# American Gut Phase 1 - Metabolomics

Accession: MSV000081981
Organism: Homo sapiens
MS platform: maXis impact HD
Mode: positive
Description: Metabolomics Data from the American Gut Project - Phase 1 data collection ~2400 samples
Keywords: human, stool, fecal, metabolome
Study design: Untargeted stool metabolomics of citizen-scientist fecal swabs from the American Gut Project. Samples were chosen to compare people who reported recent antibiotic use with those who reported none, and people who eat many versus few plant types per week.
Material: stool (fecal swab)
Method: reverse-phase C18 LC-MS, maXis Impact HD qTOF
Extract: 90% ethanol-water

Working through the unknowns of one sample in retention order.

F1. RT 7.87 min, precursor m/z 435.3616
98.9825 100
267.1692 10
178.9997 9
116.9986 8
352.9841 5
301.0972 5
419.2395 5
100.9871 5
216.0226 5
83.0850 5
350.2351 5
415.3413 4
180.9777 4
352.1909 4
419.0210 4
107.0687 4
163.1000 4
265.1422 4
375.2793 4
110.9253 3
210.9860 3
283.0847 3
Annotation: Tentative composition C24H52O4P+. This scan alone may not settle the call. Much of the strong signal is not assigned to this ion.

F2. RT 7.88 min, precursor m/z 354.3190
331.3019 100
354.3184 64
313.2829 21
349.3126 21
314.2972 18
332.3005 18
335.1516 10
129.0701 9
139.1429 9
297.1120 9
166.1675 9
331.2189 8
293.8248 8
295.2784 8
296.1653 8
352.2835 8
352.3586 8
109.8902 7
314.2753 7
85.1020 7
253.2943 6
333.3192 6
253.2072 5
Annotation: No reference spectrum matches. No confident formula. Fragments with one fitting formula: 129.0701 C10H9+, 85.1020 C6H13+.

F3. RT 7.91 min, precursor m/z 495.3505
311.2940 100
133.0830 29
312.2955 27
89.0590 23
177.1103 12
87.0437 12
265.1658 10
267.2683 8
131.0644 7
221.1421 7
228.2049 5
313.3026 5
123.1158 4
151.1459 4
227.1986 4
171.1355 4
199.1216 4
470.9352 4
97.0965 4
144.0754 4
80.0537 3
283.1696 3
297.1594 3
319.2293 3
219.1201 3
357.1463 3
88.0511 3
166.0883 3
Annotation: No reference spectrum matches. No confident formula. Fragments with one fitting formula: 89.0590 C4H9O2+, 87.0437 C4H7O2+.

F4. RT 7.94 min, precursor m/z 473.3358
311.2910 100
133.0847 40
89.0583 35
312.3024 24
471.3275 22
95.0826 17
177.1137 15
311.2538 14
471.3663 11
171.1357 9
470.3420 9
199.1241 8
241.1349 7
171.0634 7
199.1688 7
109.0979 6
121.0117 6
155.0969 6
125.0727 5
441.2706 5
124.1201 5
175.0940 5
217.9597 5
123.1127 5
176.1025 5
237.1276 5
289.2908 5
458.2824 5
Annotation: Tentative composition C31H46NaO2+. This scan alone may not settle the call.

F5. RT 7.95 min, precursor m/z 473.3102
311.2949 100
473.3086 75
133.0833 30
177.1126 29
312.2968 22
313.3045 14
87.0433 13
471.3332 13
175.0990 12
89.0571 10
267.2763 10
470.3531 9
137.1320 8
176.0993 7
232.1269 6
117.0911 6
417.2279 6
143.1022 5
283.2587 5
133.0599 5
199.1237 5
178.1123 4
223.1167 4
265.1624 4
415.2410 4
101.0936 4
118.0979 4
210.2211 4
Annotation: Tentative composition C25H45O8+. This scan alone may not settle the call. Confidence 0.70.
Annotated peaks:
  473.3086: C25H45O8+ precursor
  311.2949: C20H39O2+
  223.1167: C9H19O6+
  177.1126: C8H17O4+
  137.1320: C10H17+
  117.0911: C6H13O2+
  87.0433: C4H7O2+

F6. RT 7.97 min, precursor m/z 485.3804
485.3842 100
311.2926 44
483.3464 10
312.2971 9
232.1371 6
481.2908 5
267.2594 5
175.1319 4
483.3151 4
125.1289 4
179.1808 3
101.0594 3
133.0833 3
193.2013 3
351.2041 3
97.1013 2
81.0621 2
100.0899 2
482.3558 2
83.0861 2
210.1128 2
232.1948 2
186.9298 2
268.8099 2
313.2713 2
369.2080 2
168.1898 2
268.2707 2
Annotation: Tentative composition C28H53O6+. This scan alone may not settle the call. Confidence 0.76.
Possible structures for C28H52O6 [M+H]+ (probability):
  C=C(C)C(=O)OCCOCCOCCOC(=O)CCCCCCCCCCCCCCCCC, p=0.12
  not listed, p=0.88
Annotated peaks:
  485.3842: C28H53O6+ precursor
  313.2713: C19H37O3+
  311.2926: C20H39O2+
  175.1319: C9H19O3+
  101.0594: C5H9O2+
  97.1013: C7H13+
  83.0861: C6H11+

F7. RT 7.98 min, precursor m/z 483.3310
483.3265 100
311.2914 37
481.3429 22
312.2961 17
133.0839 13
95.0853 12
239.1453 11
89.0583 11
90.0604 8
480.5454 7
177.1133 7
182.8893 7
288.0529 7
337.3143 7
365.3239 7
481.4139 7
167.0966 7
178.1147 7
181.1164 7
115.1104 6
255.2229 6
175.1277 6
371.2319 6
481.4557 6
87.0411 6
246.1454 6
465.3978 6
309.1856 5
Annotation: Tentative composition C25H48NaO7+. This ion alone may not settle the call.

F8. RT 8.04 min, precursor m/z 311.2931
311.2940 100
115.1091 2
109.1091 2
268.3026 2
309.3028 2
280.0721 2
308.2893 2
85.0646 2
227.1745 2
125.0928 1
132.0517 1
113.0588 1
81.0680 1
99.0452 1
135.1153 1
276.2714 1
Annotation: Composition C20H39O2+; not identified further. This scan alone may not settle the call.

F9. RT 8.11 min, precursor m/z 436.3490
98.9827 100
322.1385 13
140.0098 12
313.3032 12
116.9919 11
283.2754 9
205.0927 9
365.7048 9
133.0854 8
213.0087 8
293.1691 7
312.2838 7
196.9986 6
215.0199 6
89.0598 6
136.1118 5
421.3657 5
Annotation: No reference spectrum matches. No confident formula. Fragments with one fitting formula: 136.1118 C9H14N+, 89.0598 C4H9O2+.

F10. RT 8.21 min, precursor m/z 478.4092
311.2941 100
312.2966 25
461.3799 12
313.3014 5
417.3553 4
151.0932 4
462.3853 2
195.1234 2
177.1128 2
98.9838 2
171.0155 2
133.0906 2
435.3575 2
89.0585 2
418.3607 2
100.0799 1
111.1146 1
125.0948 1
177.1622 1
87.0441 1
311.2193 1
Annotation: Composition C26H56NO6+; not identified further. Much of the strong signal is not assigned to this ion.

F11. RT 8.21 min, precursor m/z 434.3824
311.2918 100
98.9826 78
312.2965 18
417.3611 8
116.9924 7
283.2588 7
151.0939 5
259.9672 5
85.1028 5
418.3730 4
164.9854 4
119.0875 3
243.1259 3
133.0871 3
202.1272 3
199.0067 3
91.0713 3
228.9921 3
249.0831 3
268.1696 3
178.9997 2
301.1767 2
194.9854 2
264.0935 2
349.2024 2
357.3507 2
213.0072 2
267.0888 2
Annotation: Composition C24H52NO5+; not identified further. Much of the strong signal is not assigned to this ion.

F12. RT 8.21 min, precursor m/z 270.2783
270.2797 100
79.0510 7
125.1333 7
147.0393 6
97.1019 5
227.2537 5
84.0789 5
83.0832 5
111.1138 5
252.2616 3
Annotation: Composition C17H36NO+; not identified further.

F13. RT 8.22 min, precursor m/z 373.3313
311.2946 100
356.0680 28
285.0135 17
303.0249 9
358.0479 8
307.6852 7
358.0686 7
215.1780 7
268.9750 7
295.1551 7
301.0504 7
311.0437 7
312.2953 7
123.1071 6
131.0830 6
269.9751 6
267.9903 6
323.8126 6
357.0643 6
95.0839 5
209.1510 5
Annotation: C22H45O4+; most likely C22H44O4 as [M+H]+. No structure assigned. Class: Fatty Acyls. Confidence 0.85.
Possible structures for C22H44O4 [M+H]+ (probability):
  2-(2-hydroxyethoxy)ethyl octadecanoate, CCCCCCCCCCCCCCCCCC(=O)OCCOCCO, p=0.46
  2-(2-hydroxyethoxy)ethyl 16-methylheptadecanoate, CC(C)CCCCCCCCCCCCCCC(=O)OCCOCCO, p=0.14
  2-(2-hydroxyethoxy)ethyl 2-octyldecanoate, CCCCCCCCC(CCCCCCCC)C(=O)OCCOCCO, p=0.05
  not listed, p=0.35
Annotated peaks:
  311.2946: C20H39O2+ (loss of C2H6O2)

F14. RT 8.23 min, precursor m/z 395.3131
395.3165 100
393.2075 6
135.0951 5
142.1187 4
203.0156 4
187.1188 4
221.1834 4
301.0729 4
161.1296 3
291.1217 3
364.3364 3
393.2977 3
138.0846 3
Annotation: Tentative composition C24H43O4+. This scan alone may not settle the call.

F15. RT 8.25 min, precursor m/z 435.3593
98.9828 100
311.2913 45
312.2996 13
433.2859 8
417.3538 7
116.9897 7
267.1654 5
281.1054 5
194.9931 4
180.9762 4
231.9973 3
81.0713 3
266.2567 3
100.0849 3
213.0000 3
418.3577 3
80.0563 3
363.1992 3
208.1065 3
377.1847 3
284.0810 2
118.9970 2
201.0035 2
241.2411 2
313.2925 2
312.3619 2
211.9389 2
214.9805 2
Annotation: Composition C24H52O4P+; not identified further. This scan alone may not settle the call.

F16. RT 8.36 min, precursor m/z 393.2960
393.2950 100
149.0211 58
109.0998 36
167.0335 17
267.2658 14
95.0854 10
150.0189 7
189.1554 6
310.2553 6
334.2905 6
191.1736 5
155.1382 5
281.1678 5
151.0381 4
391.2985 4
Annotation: Tentative composition C22H42NaO4+. This scan alone may not settle the call.

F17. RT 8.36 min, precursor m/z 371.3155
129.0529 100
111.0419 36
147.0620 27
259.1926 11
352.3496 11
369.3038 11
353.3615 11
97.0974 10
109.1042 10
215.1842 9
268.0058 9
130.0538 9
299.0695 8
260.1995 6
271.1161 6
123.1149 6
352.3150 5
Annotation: Tentative composition C22H43O4+. This scan alone may not settle the call. Much of the strong signal is not assigned to this ion.

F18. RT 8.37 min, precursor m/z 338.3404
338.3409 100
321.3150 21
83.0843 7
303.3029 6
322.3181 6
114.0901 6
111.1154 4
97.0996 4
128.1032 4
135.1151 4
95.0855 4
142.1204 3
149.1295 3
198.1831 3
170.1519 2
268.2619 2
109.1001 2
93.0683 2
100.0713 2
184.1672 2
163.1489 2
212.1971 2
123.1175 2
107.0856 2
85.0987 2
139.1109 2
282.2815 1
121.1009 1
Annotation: Tentatively the lipid FA 22:1 amide (C22H43NO, [M+H]+).

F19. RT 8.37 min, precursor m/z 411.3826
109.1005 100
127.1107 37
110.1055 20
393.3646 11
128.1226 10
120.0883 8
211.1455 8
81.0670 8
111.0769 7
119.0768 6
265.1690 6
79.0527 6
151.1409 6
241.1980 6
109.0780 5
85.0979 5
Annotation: C26H51O3+; most likely C26H50O3 as [M+H]+. No structure assigned. This scan alone may not settle the call. Confidence 0.72.
Annotated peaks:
  127.1107: C8H15O+
  109.1005: C8H13+
